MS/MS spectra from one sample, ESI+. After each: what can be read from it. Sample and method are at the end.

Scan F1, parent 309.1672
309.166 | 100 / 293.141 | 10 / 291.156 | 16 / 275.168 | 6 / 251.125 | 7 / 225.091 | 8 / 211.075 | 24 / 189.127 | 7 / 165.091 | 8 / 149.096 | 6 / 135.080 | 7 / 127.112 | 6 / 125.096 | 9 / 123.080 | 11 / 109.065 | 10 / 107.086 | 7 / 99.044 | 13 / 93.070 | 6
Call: Best ion formula, uncertain: C15H26NaO5+. May be an in-source fragment. Observed at 2.4 min.
Peaks: 93.070 = C7H9+ | 99.044 = C5H7O2+ | 107.086 = C8H11+ | 109.065 = C7H9O+ | 127.112 = C8H15O+ | 165.091 = C10H13O2+ | 189.127 = C13H17O+ | 251.125 = C12H20NaO4+ | 291.156 = C15H24NaO4+ | 309.166 = C15H26NaO5+ precursor

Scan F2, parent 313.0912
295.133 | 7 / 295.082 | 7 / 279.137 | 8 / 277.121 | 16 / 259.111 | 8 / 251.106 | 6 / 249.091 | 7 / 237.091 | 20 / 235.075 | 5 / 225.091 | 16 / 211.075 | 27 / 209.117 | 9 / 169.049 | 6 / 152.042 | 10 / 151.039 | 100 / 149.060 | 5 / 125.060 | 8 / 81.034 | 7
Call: Best ion formula, uncertain: C14H17O8+. Observed at 2.4 min.
Peaks: 81.034 = C5H5O+ | 125.060 = C7H9O2+ | 149.060 = C9H9O2+ | 151.039 = C8H7O3+ | 169.049 = C8H9O4+ | 295.082 = C14H15O7+

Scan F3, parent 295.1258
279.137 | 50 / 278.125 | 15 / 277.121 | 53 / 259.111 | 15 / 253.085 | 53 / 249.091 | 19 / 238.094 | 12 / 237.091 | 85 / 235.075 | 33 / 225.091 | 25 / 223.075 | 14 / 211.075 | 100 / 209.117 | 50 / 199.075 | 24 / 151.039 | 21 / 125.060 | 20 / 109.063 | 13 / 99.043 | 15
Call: By mass alone: 125.060 C7H9O2+. No confident formula. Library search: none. Observed at 2.4 min.

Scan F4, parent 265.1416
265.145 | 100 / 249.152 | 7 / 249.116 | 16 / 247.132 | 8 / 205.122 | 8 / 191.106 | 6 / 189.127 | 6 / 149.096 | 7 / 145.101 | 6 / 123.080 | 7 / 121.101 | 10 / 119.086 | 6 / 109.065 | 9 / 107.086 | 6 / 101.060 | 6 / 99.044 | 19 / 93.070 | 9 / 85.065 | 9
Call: Losses from the precursor: H2O to 247.132, C2H4O2 to 205.122. By mass alone: 145.101 C11H13+, 119.086 C9H11+, 109.065 C7H9O+, 107.086 C8H11+, 101.060 C5H9O2+, 99.044 C5H7O2+, 93.070 C7H9+, 85.065 C5H9O+. No confident formula. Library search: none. Observed at 2.4 min.

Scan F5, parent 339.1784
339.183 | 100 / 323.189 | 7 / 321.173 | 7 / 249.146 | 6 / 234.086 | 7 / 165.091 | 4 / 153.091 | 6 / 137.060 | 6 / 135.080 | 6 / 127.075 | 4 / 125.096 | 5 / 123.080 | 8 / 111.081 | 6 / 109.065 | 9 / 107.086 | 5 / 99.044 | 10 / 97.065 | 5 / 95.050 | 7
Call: By mass alone: 127.075 C7H11O2+, 111.081 C7H11O+, 109.065 C7H9O+, 107.086 C8H11+, 99.044 C5H7O2+, 97.065 C6H9O+, 95.050 C6H7O+. Formula candidates: C18H27O6+, score 0.08. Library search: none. Observed at 2.4 min.

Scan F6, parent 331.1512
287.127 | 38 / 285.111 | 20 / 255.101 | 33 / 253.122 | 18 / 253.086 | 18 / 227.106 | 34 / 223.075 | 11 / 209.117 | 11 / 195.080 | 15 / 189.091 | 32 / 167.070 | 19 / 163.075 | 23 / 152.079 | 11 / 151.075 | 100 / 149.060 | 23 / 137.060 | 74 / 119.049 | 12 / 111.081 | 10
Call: By mass alone: 111.081 C7H11O+. Formula candidates: C17H24NaO5+, score 0.08. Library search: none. Observed at 2.5 min.

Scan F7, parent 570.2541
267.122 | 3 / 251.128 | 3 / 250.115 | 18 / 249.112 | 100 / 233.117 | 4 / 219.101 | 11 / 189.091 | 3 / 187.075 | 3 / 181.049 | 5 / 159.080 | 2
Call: Ion C27H40NO12+, likely [M+NH4]+ of C27H36O12; structure open. Class: Lignan glycosides. Observed at 2.5 min.
Ranked candidates for C27H36O12 [M+NH4]+: Lyoniside, COc1cc(C2c3c(cc(OC)c(O)c3OC)CC(CO)C2COC2OCC(O)C(O)C2O)cc(OC)c1O (0.30) | something else (0.70)
Peaks: 181.049 = C9H9O4+ | 219.101 = C13H15O3+ | 249.112 = C14H17O4+

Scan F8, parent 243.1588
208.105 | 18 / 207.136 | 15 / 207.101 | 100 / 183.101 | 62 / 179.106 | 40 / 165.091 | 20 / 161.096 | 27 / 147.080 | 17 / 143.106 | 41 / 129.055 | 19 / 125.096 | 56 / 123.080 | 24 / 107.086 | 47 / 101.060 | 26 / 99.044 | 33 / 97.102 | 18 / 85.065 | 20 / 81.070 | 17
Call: Ion C13H23O4+, likely [M+H]+ of C13H22O4; structure open. Observed at 2.5 min.
Peaks: 81.070 = C6H9+ | 85.065 = C5H9O+ | 97.102 = C7H13+ | 99.044 = C5H7O2+ | 101.060 = C5H9O2+ | 107.086 = C8H11+ | 129.055 = C6H9O3+ | 143.106 = C8H15O2+ | 147.080 = C10H11O+ | 161.096 = C11H13O+ | 165.091 = C10H13O2+ | 179.106 = C11H15O2+ | 183.101 = C10H15O3+

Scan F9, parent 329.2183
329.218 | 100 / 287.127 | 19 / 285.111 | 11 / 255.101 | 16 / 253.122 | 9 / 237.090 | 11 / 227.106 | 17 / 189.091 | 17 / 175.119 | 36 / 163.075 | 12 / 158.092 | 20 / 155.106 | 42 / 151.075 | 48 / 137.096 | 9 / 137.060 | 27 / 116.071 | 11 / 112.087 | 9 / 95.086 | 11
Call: Best ion formula, uncertain: C15H29N4O4+. The call may need more than this one scan. Observed at 2.5 min.
Peaks: 95.086 = C7H11+ | 112.087 = C5H10N3+ | 116.071 = C5H10NO2+ | 137.060 = C8H9O2+ | 137.096 = C9H13O+ | 151.075 = C9H11O2+ | 155.106 = C9H15O2+ | 158.092 = C6H12N3O2+ | 163.075 = C10H11O2+ | 175.119 = C6H15N4O2+ | 189.091 = C12H13O2+ | 329.218 = C15H29N4O4+ precursor

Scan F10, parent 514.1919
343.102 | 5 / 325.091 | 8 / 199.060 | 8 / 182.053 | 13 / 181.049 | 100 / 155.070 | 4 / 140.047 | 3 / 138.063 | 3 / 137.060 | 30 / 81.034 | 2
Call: Tentatively COc1cc(CO)ccc1OC1OC(COC(=O)c2cc(OC)c(O)c(OC)c2)C(O)C(O)C1O or a related isomer (C23H28O12, [M+NH4]+). Observed at 2.5 min.
Ranked candidates for C23H28O12 [M+NH4]+: COc1cc(CO)ccc1OC1OC(COC(=O)c2cc(OC)c(O)c(OC)c2)C(O)C(O)C1O (0.58) | something else (0.42)
Peaks: 137.060 = C8H9O2+ | 181.049 = C9H9O4+ | 199.060 = C9H11O5+ | 325.091 = C15H17O8+ | 343.102 = C15H19O9+

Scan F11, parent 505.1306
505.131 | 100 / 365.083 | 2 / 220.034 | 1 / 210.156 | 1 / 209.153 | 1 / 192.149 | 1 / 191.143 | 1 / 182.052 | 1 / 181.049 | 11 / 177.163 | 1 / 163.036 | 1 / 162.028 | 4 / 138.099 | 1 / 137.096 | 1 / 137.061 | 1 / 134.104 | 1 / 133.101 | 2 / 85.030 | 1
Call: Tentatively 4-Hydroxy-2-methoxyphenol 1-O-(6-O-syringoyl)glucoside, COc1cc(O)ccc1OC1OC(COC(=O)c2cc(OC)c(O)c(OC)c2)C(O)C(O)C1O or a related isomer (C22H26O12, [M+Na]+). Class: Tannins. Observed at 2.5 min.
Ranked candidates for C22H26O12 [M+Na]+: 4-Hydroxy-2-methoxyphenol 1-O-(6-O-syringoyl)glucoside, COc1cc(O)ccc1OC1OC(COC(=O)c2cc(OC)c(O)c(OC)c2)C(O)C(O)C1O (0.27) | COc1cc(OC2OC(COC(=O)c3cc(OC)c(O)c(OC)c3)C(O)C(O)C2O)ccc1O (0.13) | something else (0.60)
Peaks: 137.096 = C9H13O+ | 162.028 = C7H7NaO3+• | 163.036 = C7H8NaO3+ | 177.163 = C13H21+ | 181.049 = C9H9O4+ | 191.143 = C13H19O+ | 209.153 = C13H21O2+ | 220.034 = C9H9NaO5+• | 365.083 = C15H18NaO9+ | 505.131 = C22H26NaO12+ precursor

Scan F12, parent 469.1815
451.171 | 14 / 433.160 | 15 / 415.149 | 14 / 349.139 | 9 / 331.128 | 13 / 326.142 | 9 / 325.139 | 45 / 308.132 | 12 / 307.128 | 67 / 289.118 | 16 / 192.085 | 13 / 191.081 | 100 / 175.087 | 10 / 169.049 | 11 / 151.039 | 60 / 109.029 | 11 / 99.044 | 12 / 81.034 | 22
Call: Losses from the precursor: 2 H2O to 433.160, 3 H2O to 415.149, C6H10O5 to 307.128. Formula candidates: C22H33N2O5S2+, score 0.55. Top candidate: [M+H]+ of C22H32N2O5S2. Assuming C22H33N2O5S2+: peaks explained: 451.171 C22H31N2O4S2+, 433.160 C22H29N2O3S2+, 415.149 C22H27N2O2S2+, 349.139 C18H25N2OS2+, 331.128 C17H19N2O5+, 307.128 C15H19N2O5+, 289.118 C15H17N2O4+, 191.081 C10H11N2O2+, 175.087 C10H11N2O+, 169.049 C8H9O4+, 151.039 C8H7O3+, 109.029 C6H5O2+, 99.044 C5H7O2+, 81.034 C5H5O+. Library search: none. Observed at 2.5 min.

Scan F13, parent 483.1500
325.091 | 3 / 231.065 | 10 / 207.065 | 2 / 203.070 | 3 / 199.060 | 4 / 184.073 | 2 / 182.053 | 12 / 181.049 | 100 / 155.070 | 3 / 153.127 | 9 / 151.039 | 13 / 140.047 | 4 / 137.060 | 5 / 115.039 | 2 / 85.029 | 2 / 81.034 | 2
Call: Tentatively COc1cc(OC2OC(COC(=O)c3cc(OC)c(O)c(OC)c3)C(O)C(O)C2O)ccc1O or a related isomer (C22H26O12, [M+H]+). Observed at 2.5 min.
Ranked candidates for C22H26O12 [M+H]+: COc1cc(OC2OC(COC(=O)c3cc(OC)c(O)c(OC)c3)C(O)C(O)C2O)ccc1O (0.16) | 4-Hydroxy-2-methoxyphenol 1-O-(6-O-syringoyl)glucoside, COc1cc(O)ccc1OC1OC(COC(=O)c2cc(OC)c(O)c(OC)c2)C(O)C(O)C1O (0.04) | something else (0.80)
Peaks: 137.060 = C8H9O2+ | 151.039 = C8H7O3+ | 153.127 = C10H17O+ | 181.049 = C9H9O4+ | 231.065 = C13H11O4+

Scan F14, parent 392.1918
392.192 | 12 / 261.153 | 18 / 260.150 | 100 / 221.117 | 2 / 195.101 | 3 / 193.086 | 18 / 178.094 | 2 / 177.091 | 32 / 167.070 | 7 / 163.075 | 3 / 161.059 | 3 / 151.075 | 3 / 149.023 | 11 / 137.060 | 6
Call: Probably not a sample metabolite as such: magnesium adduct ion, MgC16H33N2O5Cl+. Observed at 2.6 min.

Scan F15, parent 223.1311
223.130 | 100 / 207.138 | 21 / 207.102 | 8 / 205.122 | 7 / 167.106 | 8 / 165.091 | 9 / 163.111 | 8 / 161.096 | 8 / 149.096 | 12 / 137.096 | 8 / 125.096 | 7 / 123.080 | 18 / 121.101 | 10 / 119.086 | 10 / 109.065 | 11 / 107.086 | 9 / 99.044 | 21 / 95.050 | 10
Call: Best ion formula, uncertain: C11H20NaO3+. May be an in-source fragment. Observed at 2.6 min.
Peaks: 95.050 = C6H7O+ | 99.044 = C5H7O2+ | 107.086 = C8H11+ | 109.065 = C7H9O+ | 119.086 = C9H11+ | 137.096 = C9H13O+ | 163.111 = C11H15O+ | 167.106 = C10H15O2+ | 223.130 = C11H20NaO3+ precursor

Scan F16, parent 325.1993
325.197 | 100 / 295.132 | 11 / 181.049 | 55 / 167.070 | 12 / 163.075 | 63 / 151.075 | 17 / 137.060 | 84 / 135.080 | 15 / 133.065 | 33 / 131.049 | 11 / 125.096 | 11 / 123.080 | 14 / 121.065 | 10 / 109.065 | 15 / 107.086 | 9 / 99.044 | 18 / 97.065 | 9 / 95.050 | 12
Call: By mass alone: 121.065 C8H9O+, 109.065 C7H9O+, 107.086 C8H11+, 99.044 C5H7O2+, 97.065 C6H9O+, 95.050 C6H7O+. Formula candidates: C18H29O5+, score 0.44. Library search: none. Observed at 2.6 min.

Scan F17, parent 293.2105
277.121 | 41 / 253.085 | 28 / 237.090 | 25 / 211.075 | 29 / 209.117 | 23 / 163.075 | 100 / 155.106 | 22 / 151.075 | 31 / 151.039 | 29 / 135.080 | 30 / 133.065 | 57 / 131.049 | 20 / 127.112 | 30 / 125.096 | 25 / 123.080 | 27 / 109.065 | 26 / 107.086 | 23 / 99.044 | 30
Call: The ion is C18H29O3+. A better scan would help confirm this. Observed at 2.6 min.
Peaks: 99.044 = C5H7O2+ | 107.086 = C8H11+ | 109.065 = C7H9O+ | 127.112 = C8H15O+ | 131.049 = C9H7O+ | 133.065 = C9H9O+ | 151.039 = C8H7O3+ | 151.075 = C9H11O2+ | 155.106 = C9H15O2+ | 163.075 = C10H11O2+ | 209.117 = C12H17O3+

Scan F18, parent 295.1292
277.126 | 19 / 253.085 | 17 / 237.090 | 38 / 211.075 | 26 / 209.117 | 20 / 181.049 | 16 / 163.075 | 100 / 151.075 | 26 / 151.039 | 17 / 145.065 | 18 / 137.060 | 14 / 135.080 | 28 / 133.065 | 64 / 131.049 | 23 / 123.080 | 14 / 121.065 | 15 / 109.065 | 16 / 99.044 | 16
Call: By mass alone: 121.065 C8H9O+, 109.065 C7H9O+, 99.044 C5H7O2+. No confident formula. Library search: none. Observed at 2.6 min.

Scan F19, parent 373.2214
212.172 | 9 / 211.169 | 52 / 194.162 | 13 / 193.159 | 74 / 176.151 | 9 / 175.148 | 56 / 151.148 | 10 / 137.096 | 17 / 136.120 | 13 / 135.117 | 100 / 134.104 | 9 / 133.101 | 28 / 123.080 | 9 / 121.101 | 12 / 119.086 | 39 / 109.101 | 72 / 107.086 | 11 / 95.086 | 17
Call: Ion C19H33O7+, likely [M+H]+ of C19H32O7; structure open. Class: Fatty Acyls. Observed at 2.6 min.
Ranked candidates for C19H32O7 [M+H]+: CC1=CC(=O)CC(C)(C)C1CCC(C)OC1OC(CO)C(O)C(O)C1O (0.12) | something else (0.88)
Peaks: 95.086 = C7H11+ | 107.086 = C8H11+ | 109.101 = C8H13+ | 119.086 = C9H11+ | 135.117 = C10H15+ | 137.096 = C9H13O+ | 151.148 = C11H19+ | 175.148 = C13H19+ | 193.159 = C13H21O+ | 211.169 = C13H23O2+

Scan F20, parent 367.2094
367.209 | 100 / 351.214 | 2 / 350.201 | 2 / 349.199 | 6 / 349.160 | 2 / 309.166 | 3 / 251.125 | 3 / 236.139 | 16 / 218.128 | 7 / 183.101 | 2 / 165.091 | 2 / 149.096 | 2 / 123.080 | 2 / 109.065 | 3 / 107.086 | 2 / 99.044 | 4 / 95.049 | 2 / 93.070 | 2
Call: Tentatively delta14-9-PhytoF, CCC(O)C=CC(O)C1CC(O)C(CCCCCCCC(=O)O)O1 or a related isomer (C18H32O6, [M+Na]+). Observed at 2.6 min.
Ranked candidates for C18H32O6 [M+Na]+: delta14-9-PhytoF, CCC(O)C=CC(O)C1CC(O)C(CCCCCCCC(=O)O)O1 (0.13) | delta10-13-PhytoF, CCC1OC(C(O)C=CC(O)CCCCCCCC(=O)O)CC1O (0.06) | delta14-10-PhytoF, CCC(O)C=CC1OC(C(O)CCCCCCCC(=O)O)CC1O (0.06) | FA 18:2+4O, CCC(O)C1CC(O)C(C=CC(O)CCCCCCCC(=O)O)O1 (0.06) | CCC(O)C1CC(O)C(CC=CCC(O)CCCCCC(=O)O)O1 (0.05) | something else (0.64)
Peaks: 93.070 = C7H9+ | 95.049 = C6H7O+ | 99.044 = C5H7O2+ | 107.086 = C8H11+ | 109.065 = C7H9O+ | 165.091 = C10H13O2+ | 183.101 = C10H15O3+ | 251.125 = C12H20NaO4+ | 349.199 = C18H30NaO5+ | 367.209 = C18H32NaO6+ precursor

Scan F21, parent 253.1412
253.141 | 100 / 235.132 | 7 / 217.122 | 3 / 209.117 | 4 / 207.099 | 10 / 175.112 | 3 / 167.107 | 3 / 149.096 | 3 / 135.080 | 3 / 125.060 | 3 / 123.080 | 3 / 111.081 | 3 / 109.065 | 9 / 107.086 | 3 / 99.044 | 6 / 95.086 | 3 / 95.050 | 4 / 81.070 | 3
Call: Best ion formula, uncertain: C12H22NaO4+. The call may need more than this one scan. Observed at 2.7 min.
Peaks: 81.070 = C6H9+ | 95.050 = C6H7O+ | 95.086 = C7H11+ | 99.044 = C5H7O2+ | 107.086 = C8H11+ | 109.065 = C7H9O+ | 111.081 = C7H11O+ | 125.060 = C7H9O2+ | 167.107 = C10H15O2+ | 175.112 = C12H15O+ | 207.099 = C10H16NaO3+ | 253.141 = C12H22NaO4+ precursor

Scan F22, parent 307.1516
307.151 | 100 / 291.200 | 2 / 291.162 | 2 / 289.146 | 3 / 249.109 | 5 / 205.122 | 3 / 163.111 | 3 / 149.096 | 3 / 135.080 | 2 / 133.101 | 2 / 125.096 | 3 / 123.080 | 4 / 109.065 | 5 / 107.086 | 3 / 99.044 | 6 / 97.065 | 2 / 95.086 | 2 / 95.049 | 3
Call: Ion C15H24NaO5+, likely [M+Na]+ of C15H24O5; structure open. Observed at 2.7 min.
Peaks: 95.049 = C6H7O+ | 95.086 = C7H11+ | 97.065 = C6H9O+ | 99.044 = C5H7O2+ | 107.086 = C8H11+ | 109.065 = C7H9O+ | 163.111 = C11H15O+ | 205.122 = C13H17O2+ | 249.109 = C12H18NaO4+ | 307.151 = C15H24NaO5+ precursor

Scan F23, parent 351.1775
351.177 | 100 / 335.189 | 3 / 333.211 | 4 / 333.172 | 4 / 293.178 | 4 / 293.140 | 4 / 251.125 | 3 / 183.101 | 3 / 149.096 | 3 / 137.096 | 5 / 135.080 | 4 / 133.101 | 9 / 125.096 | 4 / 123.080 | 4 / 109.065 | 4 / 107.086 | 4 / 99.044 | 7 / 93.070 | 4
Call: Ion C17H28NaO6+, likely [M+Na]+ of C17H28O6; structure open. A better scan would help confirm this. Observed at 2.7 min.
Peaks: 93.070 = C7H9+ | 99.044 = C5H7O2+ | 107.086 = C8H11+ | 109.065 = C7H9O+ | 137.096 = C9H13O+ | 183.101 = C10H15O3+ | 251.125 = C12H20NaO4+ | 351.177 = C17H28NaO6+ precursor

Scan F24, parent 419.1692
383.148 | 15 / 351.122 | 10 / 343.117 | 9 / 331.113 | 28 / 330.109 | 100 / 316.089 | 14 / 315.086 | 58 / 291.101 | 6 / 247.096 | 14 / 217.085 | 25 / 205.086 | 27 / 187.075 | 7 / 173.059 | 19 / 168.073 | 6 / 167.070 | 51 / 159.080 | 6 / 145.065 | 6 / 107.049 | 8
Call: Likely syringaresinol, COc1cc(C2OCC3C(c4cc(OC)c(O)c(OC)c4)OCC23)cc(OC)c1O or a close isomer (C22H26O8, [M+H]+). Observed at 2.7 min.
Ranked candidates for C22H26O8 [M+H]+: syringaresinol, COc1cc(C2OCC3C(c4cc(OC)c(O)c(OC)c4)OCC23)cc(OC)c1O (0.45) | something else (0.55)
Peaks: 107.049 = C7H7O+ | 145.065 = C10H9O+ | 159.080 = C11H11O+ | 167.070 = C9H11O3+ | 173.059 = C11H9O2+ | 187.075 = C12H11O2+ | 205.086 = C12H13O3+ | 217.085 = C13H13O3+ | 247.096 = C14H15O4+ | 291.101 = C19H15O3+ | 315.086 = C17H15O6+ | 330.109 = C18H18O6+• | 343.117 = C19H19O6+ | 351.122 = C21H19O5+ | 383.148 = C22H23O6+

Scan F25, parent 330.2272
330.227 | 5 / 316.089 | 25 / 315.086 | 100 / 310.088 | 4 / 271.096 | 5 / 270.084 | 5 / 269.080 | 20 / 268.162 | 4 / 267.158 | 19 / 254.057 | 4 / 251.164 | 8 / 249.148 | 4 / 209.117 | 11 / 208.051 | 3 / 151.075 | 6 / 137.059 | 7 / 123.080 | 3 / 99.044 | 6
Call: Best ion formula, uncertain: C17H32NO5+. A better scan would help confirm this. Some main peaks are unassigned, so the spectrum may be mixed. Observed at 2.7 min.

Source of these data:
Source given for the study: drinking fountain
Acquired on: Q Exactive
Preparation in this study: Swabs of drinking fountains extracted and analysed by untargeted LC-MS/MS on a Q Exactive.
Setting: public drinking fountain
Material: drinking fountain swab
Project: Wide MS Course Human Habitat Group 5
Repository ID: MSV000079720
